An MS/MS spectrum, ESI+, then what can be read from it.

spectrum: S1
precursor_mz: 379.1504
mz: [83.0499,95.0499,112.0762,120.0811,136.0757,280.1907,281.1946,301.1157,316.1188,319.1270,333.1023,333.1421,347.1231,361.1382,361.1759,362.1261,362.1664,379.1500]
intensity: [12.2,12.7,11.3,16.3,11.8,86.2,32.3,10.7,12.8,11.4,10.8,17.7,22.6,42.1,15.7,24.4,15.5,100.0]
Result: Ion formula probably C18H23N2O7+. This spectrum alone may not be enough to confirm it. RT = 3.8 min

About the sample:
Source given for the study: environmental samples
Study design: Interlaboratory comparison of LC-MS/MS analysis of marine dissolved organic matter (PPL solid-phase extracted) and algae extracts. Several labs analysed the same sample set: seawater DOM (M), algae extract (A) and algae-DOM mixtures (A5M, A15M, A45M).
Run details: material: marine dissolved organic matter, PPL extract; extract: PPL solid-phase extraction; method: laboratory 12
Data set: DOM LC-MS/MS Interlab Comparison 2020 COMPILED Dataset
